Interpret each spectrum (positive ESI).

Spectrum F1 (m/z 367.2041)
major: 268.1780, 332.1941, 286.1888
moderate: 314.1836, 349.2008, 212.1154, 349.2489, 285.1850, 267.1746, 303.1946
Not annotated. Retention 5.8 min.

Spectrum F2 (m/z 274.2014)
major: 229.1437 [C12H21O4+ (C2H7N lost)], 153.0912, 135.0807 [C9H11O+ (C5H17NO3 lost)], 132.0116, 107.0860 [C8H11+ (C6H17NO4 lost)], 105.0703 [C8H9+ (C6H19NO4 lost)], 122.0274
moderate: 99.0445 [C5H7O2+ (C9H21NO2 lost)], 79.0549 [C6H7+ (C8H21NO4 lost)], 228.1051
Tentative composition C14H28NO4+. A better scan would help confirm this. Retention 5.8 min.

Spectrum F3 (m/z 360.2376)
major: 324.2172 [C18H30NO4+ (2 H2O lost)], 342.2272 [C18H32NO5+ (H2O lost)], 184.1334 [C10H18NO2+ (C8H16O4 lost)], 116.1074 [C6H14NO+], 226.1440 [C12H20NO3+ (C6H14O3 lost)], 282.2066 [C16H28NO3+ (C2H6O3 lost)], 262.1651 [C12H24NO5+ (C6H10O lost)]
moderate: 182.1542 [C11H20NO+ (C7H14O5 lost)], 172.1334 [C9H18NO2+ (C9H16O4 lost)], 191.1068 [C12H15O2+ (C6H19NO4 lost)]
Likely formula C18H33NO6 ([M+H]+, ion C18H34NO6+). A better scan would help confirm this. Retention 5.8 min.

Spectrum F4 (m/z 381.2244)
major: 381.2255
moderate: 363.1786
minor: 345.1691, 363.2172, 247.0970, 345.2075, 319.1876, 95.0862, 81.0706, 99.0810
Small ions: 99.0810 C6H11O+, 95.0862 C7H11+, 81.0706 C6H9+. Retention 5.9 min.

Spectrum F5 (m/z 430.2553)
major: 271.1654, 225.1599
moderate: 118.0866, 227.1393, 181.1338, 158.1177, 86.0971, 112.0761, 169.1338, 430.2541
Formula candidates: C20H36N3O7+ 0.60. If right, neutral C20H35N3O7, [M+H]+. Assuming C20H36N3O7+: fragments: 271.1654 C13H23N2O4+, 227.1393 C11H19N2O3+, 225.1599 C12H21N2O2+, 181.1338 C10H17N2O+, 169.1338 C9H17N2O+, 158.1177 C8H16NO2+, 118.0866 C5H12NO2+, 112.0761 C6H10NO+, 86.0971 C5H12N+. Retention 5.9 min.

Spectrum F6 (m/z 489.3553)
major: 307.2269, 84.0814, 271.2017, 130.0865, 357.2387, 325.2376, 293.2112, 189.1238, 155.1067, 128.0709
Small ions: 130.0865 C6H12NO2+, 128.0709 C6H10NO2+, 84.0814 C5H10N+. Possible markers: 84.0814 (lysine or pipecolate immonium). Retention 5.9 min.

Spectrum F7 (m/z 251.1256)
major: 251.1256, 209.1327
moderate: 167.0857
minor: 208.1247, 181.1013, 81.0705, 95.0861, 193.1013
Ion formula C12H20NaO4+; adduct and structure open. This ion alone may not settle the call. Retention 5.9 min.

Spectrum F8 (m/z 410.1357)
major: 263.0816 [C16H11N2O2+ (C5H9NO4 lost)], 309.0870 [C17H13N2O4+ (C4H7NO2 lost)], 281.0921 [C16H13N2O3+ (C5H7NO3 lost)], 410.1349 [precursor], 392.1243 [C21H18N3O5+ (H2O lost)]
moderate: 277.2163, 295.2267, 173.1175, 293.2110
minor: 206.0837
Likely formula C21H19N3O6 ([M+H]+, ion C21H20N3O6+). Retention 5.9 min.
Structure candidates for C21H19N3O6 [M+H]+, most likely first: CC(O)C(NC(=O)c1cc2c([nH]c3ccccc32)c(-c2ccc(CO)o2)n1)C(=O)O (in silico) 15%; none of these 85%

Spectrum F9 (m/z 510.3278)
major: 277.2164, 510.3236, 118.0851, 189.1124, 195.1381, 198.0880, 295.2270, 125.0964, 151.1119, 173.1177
Small ions: 173.1177 C9H17O3+, 151.1119 C10H15O+, 125.0964 C8H13O+. Retention 5.9 min.

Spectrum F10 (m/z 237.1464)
major: 237.1469 [precursor], 167.1545, 95.0861 [C7H11+ (C5H11NaO3 lost)], 97.0766, 177.1275 [C12H17O+ (H5NaO2 lost)]
moderate: 109.1017 [C8H13+ (C4H9NaO3 lost)], 81.0706 [C6H9+ (C6H13NaO3 lost)], 109.0653 [C7H9O+ (C5H13NaO2 lost)], 107.0496 [C7H7O+ (C5H15NaO2 lost)], 121.0652 [C8H9O+ (C4H13NaO2 lost)]
Likely formula C12H22O3 ([M+Na]+, ion C12H22NaO3+). This ion alone may not settle the call. Retention 6.0 min.

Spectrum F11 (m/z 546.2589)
major: 147.0443 [C9H7O2+], 382.2129 [C22H28N3O3+ (C9H8O3 lost)], 364.2024 [C22H26N3O2+ (C9H10O4 lost)], 204.1022 [C12H14NO2+]
moderate: 219.1495 [C13H19N2O+], 134.0966 [C9H12N+], 119.0496 [C8H7O+], 222.1602 [C12H20N3O+]
minor: 528.2441, 85.0768 [C4H9N2+]
Likely formula C31H35N3O6 ([M+H]+, ion C31H36N3O6+). Retention 6.0 min.

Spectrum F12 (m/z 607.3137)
major: 180.1022 [C10H14NO2+], 303.1706 [C17H23N2O3+]
moderate: 301.1550 [C17H21N2O3+], 124.0760 [C7H10NO+], 482.2298 [C26H32N3O6+ (C7H11NO lost)]
Likely formula C33H42N4O7 ([M+H]+, ion C33H43N4O7+). Retention 6.0 min.

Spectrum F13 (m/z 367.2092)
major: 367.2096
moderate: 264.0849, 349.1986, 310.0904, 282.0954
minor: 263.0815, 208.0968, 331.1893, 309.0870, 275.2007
Tentative composition C18H32NaO6+. Retention 6.0 min.

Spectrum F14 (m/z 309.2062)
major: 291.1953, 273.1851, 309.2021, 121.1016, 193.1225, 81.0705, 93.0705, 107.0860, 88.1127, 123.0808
Losses from the precursor: H2O to 291.1953, 2 H2O to 273.1851. Small ions: 123.0808 C8H11O+, 121.1016 C9H13+, 107.0860 C8H11+, 93.0705 C7H9+, 88.1127 C5H14N+, 81.0705 C6H9+. Retention 6.0 min.

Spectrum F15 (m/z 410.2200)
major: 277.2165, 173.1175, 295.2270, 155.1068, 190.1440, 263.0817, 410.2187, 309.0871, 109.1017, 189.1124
Small ions: 173.1175 C9H17O3+, 155.1068 C9H15O2+, 109.1017 C8H13+. Retention 6.0 min.

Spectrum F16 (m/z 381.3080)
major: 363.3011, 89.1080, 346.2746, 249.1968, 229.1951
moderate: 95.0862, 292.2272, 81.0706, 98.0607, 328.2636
Small ions: 98.0607 C5H8NO+, 95.0862 C7H11+, 89.1080 C4H13N2+, 81.0706 C6H9+. Retention 6.0 min.

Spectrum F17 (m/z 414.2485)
major: 396.2388 [C21H34NO6+ (H2O lost)], 414.2502 [precursor], 378.2281 [C21H32NO5+ (2 H2O lost)], 184.1335 [C10H18NO2+], 170.1178 [C9H16NO2+], 226.1441 [C12H20NO3+ (C9H16O4 lost)]
moderate: 354.2277 [C19H32NO5+ (C2H4O2 lost)], 336.2171 [C19H30NO4+ (C2H6O3 lost)], 102.0919 [C5H12NO+], 396.2979
Likely formula C21H35NO7 ([M+H]+, ion C21H36NO7+). A better scan would help confirm this. Retention 6.0 min.

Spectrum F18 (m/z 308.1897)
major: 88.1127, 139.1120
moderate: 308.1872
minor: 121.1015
Formula candidates: C14H30NO4S+ 0.83. If right, neutral C14H29NO4S, [M+H]+. Assuming C14H30NO4S+: assigned ions: 139.1120 C9H15O+, 121.1015 C9H13+, 88.1127 C5H14N+. Retention 6.0 min.

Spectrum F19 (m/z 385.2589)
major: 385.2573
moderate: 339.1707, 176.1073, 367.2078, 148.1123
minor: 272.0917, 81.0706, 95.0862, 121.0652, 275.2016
Tentative composition C21H37O6+. The call may need more than this one scan. Retention 6.0 min.

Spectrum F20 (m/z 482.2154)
major: 133.0651 [C9H9O+], 156.0770, 110.0718, 255.1017 [C16H15O3+]
moderate: 327.1228 [C19H19O5+ (C8H13NO2 lost)], 429.1699 [C27H25O5+ (2 H2O + NH3 lost)], 447.1804 [C27H27O6+ (H2O + NH3 lost)], 353.1383 [C21H21O5+ (C6H11NO2 lost)], 161.0599 [C10H9O2+], 170.0813 [C8H12NO3+]
Likely formula C27H28O7 ([M+NH4]+, ion C27H32NO7+). Retention 6.0 min.

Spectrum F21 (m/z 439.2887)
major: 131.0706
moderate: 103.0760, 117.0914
Formula candidates: C21H43O9+ 0.18. Small ions: 131.0706 C6H11O3+, 117.0914 C6H13O2+, 103.0760 C5H11O2+. Retention 6.1 min.

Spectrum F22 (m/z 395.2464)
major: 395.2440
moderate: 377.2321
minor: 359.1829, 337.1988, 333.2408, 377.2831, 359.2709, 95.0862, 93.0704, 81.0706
Small ions: 95.0862 C7H11+, 93.0704 C7H9+, 81.0706 C6H9+. Retention 6.1 min.

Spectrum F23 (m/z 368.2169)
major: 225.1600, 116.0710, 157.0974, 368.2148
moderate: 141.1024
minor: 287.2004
Formula candidates: C18H30N3O5+ 0.09. Small ions: 157.0974 C7H13N2O2+, 141.1024 C7H13N2O+, 116.0710 C5H10NO2+. Retention 6.1 min.

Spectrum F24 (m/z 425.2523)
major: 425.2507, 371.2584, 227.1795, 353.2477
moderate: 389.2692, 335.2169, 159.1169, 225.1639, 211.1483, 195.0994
Small ions: 159.1169 C12H15+. Retention 6.1 min.

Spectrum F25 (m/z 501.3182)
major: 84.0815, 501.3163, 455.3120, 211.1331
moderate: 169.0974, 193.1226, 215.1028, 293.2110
Formula candidates: C25H45N2O8+ 0.77. If right, neutral C25H44N2O8, [M+H]+. Assuming C25H45N2O8+: fragment formulas: 455.3120 C24H43N2O6+, 293.2110 C18H29O3+, 215.1028 C9H15N2O4+, 211.1331 C12H19O3+, 193.1226 C12H17O2+, 169.0974 C8H13N2O2+, 84.0815 C5H10N+. Losses from the precursor: CH2O2 to 455.3120. Retention 6.1 min.

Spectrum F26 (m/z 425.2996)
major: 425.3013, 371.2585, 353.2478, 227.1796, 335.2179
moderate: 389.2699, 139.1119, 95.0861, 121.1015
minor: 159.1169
Small ions: 159.1169 C12H15+, 139.1119 C9H15O+, 121.1015 C9H13+, 95.0861 C7H11+. Retention 6.1 min.

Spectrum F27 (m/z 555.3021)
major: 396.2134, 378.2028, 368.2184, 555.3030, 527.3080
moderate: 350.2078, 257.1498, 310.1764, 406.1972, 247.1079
Formula candidates: C26H43N4O9+ 0.34. Losses from the precursor: CO to 527.3080. Retention 6.1 min.

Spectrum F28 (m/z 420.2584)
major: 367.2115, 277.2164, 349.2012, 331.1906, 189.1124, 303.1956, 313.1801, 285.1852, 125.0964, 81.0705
Formula candidates: C20H38NO8+ 0.44. Small ions: 125.0964 C8H13O+, 81.0705 C6H9+. Retention 6.1 min.

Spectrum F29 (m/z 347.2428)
major: 275.2007 [C18H27O2+ (H8O4 lost)], 293.2112 [C18H29O3+ (3 H2O lost)], 95.0861 [C7H11+], 81.0706 [C6H9+]
moderate: 257.1901 [C18H25O+ (H10O5 lost)], 109.1016 [C8H13+], 121.1015 [C9H13+], 133.1013 [C10H13+], 173.1173 [C9H17O3+ (C9H18O3 lost)], 159.1169 [C12H15+ (C6H20O6 lost)]
Likely formula C18H34O6 ([M+H]+, ion C18H35O6+). Likely class: Fatty Acyls. Retention 6.1 min.
Structure candidates for C18H34O6 [M+H]+, most likely first: Phloionic acid, O=C(O)CCCCCCCC(O)C(O)CCCCCCCC(=O)O 30%; none of these 70%

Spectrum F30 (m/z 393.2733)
major: 375.2636 [C22H35N2O3+ (H2O lost)], 357.2534 [C22H33N2O2+ (2 H2O lost)], 87.0923 [C4H11N2+], 393.2754 [precursor], 328.2274 [C21H30NO2+ (CH7NO2 lost)]
moderate: 88.0763 [C4H10NO+], 121.1015 [C9H13+], 243.1745 [C17H23O+ (C5H14N2O3 lost)], 107.0861 [C8H11+], 93.0705 [C7H9+]
Tentative composition C22H37N2O4+. A better scan would help confirm this. Retention 6.1 min.

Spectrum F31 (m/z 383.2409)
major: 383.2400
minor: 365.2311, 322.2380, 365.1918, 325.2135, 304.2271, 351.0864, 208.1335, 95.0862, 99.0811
Losses from the precursor: H2O to 365.2311. Small ions: 99.0811 C6H11O+, 95.0862 C7H11+. Retention 6.1 min.

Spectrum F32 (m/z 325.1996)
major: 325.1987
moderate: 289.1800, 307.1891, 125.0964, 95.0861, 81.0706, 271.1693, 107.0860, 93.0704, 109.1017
Losses from the precursor: H2O to 307.1891, 2 H2O to 289.1800, 3 H2O to 271.1693. Small ions: 125.0964 C8H13O+, 109.1017 C8H13+, 107.0860 C8H11+, 95.0861 C7H11+, 93.0704 C7H9+, 81.0706 C6H9+. Retention 6.1 min.

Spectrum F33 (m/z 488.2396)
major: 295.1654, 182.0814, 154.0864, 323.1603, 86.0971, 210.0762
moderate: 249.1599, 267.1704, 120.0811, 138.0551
Formula candidates: C25H34N3O7+ 0.80. If right, neutral C25H33N3O7, [M+H]+. Assuming C25H34N3O7+: peaks explained: 323.1603 C16H23N2O5+, 295.1654 C15H23N2O4+, 267.1704 C14H23N2O3+, 249.1599 C14H21N2O2+, 210.0762 C10H12NO4+, 182.0814 C9H12NO3+, 154.0864 C8H12NO2+, 138.0551 C7H8NO2+, 120.0811 C8H10N+, 86.0971 C5H12N+. Retention 6.1 min.

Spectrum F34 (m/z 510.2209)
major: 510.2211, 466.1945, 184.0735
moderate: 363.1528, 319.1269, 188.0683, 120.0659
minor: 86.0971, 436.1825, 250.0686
Small ions: 120.0659 C4H10NO3+, 86.0971 C5H12N+. Retention 6.2 min.

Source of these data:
Organism: Mus musculus
MS platform: Q Exactive
Study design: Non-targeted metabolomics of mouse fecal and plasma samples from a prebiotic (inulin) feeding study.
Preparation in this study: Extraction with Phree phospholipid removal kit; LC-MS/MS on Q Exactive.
Treatment: inulin prebiotic
Extract: Phree phospholipid removal kit
Material: feces
Project: Plasma and Fecal Samples
